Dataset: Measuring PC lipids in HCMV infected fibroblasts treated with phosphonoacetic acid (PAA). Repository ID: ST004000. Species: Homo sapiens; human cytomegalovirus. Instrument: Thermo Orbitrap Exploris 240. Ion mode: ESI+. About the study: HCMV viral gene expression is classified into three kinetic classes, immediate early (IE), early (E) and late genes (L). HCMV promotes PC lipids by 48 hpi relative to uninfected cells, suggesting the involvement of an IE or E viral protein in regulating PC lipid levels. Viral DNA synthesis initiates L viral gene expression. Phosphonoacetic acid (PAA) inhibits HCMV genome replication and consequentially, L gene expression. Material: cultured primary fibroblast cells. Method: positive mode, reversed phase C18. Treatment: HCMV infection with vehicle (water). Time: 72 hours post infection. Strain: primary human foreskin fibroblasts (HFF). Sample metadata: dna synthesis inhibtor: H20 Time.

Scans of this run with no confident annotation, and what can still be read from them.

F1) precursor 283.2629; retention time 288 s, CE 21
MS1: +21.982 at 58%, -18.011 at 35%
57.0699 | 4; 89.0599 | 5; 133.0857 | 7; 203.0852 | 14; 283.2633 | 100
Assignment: Ion formula C18H35O2+; adduct and structure open. A better scan would help confirm this.

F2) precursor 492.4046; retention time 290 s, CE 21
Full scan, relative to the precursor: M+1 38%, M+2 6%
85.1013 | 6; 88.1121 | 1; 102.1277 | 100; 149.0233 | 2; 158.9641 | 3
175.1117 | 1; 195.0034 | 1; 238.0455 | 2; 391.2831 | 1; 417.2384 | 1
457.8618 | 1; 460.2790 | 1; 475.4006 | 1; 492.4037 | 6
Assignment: [M+H]+ of C30H53NO4; best candidate, uncertain: CCCCCCNC(=O)CCC(C)C1CCC2C3C(O)CC4CC(O)CCC4(C)C3CC(O)C12C.
Peak formulas, by exact mass: 492.4037: precursor | 102.1277: C6H16N+ | 85.1013: C6H13+
Possible structures for C30H53NO4 [M+H]+ (probability): CCCCCCNC(=O)CCC(C)C1CCC2C3C(O)CC4CC(O)CCC4(C)C3CC(O)C12C: 0.51 | CCCCCCNC(=O)CCC(C)C1CCC2C3C(O)C(O)C4CC(O)CCC4(C)C3CCC12C (in silico): 0.04 | none of these: 0.45

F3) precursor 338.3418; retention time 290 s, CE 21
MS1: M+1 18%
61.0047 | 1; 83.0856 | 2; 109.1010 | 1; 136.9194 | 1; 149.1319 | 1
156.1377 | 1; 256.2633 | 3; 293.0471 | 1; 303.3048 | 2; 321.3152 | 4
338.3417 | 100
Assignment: A weak lead: FA 22:1 amide, C22H43NO, [M+H]+.
Peak formulas, by exact mass: 338.3417: precursor | 321.3152: C22H41O+ | 303.3048: C22H39+ | 256.2633: C16H34NO+ | 156.1377: C9H18NO+ | 149.1319: C11H17+ | 109.1010: C8H13+ | 83.0856: C6H11+

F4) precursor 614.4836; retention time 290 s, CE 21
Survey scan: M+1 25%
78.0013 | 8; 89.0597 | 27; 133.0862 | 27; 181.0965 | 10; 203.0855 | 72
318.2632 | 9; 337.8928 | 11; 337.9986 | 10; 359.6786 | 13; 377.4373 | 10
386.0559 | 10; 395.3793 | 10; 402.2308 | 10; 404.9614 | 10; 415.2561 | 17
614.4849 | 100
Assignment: Best ion formula, uncertain: C31H68NO10+.

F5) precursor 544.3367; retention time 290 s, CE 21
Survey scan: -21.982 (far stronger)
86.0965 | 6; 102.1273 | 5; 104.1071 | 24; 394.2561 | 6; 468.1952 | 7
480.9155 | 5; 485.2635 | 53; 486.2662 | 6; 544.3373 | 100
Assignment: Ion C26H52NNaO7P+, likely [M+Na]+ of C26H52NO7P; structure open.
Peak formulas, by exact mass: 544.3373: precursor | 485.2635: C23H43NaO7P+ | 104.1071: C5H14NO+ | 102.1273: C6H16N+ | 86.0965: C5H12N+

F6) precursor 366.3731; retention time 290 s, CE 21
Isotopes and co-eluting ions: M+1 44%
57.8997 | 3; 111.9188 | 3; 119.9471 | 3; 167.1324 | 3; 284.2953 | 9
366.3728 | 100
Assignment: Best ion formula, uncertain: C24H48NO+.

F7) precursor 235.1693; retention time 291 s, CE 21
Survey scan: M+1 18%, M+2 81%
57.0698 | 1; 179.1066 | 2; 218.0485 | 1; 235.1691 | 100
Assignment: [M+H]+ of C15H22O2; a weak lead is 3,5-Ditert-butyl-4-hydroxybenzaldehyde, CC(C)(C)c1cc(C=O)cc(C(C)(C)C)c1O or something close to it.
Peak formulas, by exact mass: 235.1691: precursor | 179.1066: C11H15O2+ | 57.0698: C4H9+
Possible structures for C15H22O2 [M+H]+ (probability): 3,5-Ditert-butyl-4-hydroxybenzaldehyde, CC(C)(C)c1cc(C=O)cc(C(C)(C)C)c1O: 0.41 | 3,5-Di-tert-butylsalicylaldehyde, CC(C)(C)c1cc(C=O)c(O)c(C(C)(C)C)c1: 0.23 | none of these: 0.36

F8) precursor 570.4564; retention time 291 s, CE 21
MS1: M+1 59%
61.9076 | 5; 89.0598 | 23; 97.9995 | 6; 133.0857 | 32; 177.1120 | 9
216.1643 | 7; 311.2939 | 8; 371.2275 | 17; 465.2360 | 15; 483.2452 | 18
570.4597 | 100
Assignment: Ion C29H64NO9+, likely [M+NH4]+ of C29H60O9; structure open. A better scan would help confirm this.
Peak formulas, by exact mass: 570.4597: precursor | 371.2275: C16H35O9+ | 311.2939: C20H39O2+ | 177.1120: C8H17O4+ | 133.0857: C6H13O3+ | 97.9995: C4H2O3+• | 89.0598: C4H9O2+
Possible structures for C29H60O9 [M+NH4]+ (probability): CCCCCCCCCCCCCOCCOCCOCCOCCOCCOCCOCCOCCO: 0.31 | CCCCCCCCCCCC(C)OCCOCCOCCOCCOCCOCCOCCOCCO: 0.11 | CC(C)CCCCCCCCCCOCCOCCOCCOCCOCCOCCOCCOCCO: 0.03 | none of these: 0.55

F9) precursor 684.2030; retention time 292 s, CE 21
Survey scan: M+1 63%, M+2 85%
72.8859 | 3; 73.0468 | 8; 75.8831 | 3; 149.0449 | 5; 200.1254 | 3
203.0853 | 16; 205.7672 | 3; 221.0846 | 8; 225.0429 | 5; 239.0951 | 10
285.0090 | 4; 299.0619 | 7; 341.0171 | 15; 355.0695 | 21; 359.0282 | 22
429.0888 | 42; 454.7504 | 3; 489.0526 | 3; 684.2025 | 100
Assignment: Likely siloxane background ion.

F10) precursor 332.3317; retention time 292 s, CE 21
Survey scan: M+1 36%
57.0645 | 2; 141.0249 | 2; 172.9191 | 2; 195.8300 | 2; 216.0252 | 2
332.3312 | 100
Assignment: Best ion formula, uncertain: C23H42N+. A better scan would help confirm this.

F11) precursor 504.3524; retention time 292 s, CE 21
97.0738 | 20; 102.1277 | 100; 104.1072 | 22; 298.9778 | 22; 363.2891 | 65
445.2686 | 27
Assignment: Unassigned.

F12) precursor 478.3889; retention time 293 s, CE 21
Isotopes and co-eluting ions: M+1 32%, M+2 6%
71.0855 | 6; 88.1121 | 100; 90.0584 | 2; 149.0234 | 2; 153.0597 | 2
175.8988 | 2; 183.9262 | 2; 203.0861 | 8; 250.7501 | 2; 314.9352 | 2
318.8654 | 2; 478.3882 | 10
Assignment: Best ion formula, uncertain: C29H52NO4+.
Peak formulas, by exact mass: 478.3882: precursor | 88.1121: C5H14N+ | 71.0855: C5H11+

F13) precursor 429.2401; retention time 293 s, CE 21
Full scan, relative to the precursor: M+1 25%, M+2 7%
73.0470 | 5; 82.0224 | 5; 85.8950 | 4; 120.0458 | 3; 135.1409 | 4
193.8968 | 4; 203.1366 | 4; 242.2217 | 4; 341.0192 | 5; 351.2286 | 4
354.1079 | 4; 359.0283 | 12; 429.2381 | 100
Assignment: Likely siloxane background ion. A better scan would help confirm this.

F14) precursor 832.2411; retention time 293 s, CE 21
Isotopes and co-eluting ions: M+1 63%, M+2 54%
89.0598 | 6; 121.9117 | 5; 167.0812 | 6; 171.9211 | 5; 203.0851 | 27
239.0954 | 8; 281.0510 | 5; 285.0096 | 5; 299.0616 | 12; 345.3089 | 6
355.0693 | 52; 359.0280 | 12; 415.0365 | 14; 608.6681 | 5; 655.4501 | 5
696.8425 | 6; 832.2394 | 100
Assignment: Likely siloxane background ion. A better scan would help confirm this.

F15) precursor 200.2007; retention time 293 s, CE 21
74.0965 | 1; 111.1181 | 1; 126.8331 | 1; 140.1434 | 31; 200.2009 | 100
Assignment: Ion C12H26NO+, likely [M+H]+ of C12H25NO; structure open.
Peak formulas, by exact mass: 200.2009: precursor | 140.1434: C9H18N+

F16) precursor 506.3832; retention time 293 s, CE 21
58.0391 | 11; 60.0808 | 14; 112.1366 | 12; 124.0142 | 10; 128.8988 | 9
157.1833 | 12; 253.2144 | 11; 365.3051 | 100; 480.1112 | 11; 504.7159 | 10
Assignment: Ion formula C30H52NO5+; adduct and structure open. A better scan would help confirm this. The spectrum may be mixed.
Peak formulas, by exact mass: 365.3051: C23H41O3+ | 60.0808: C3H10N+
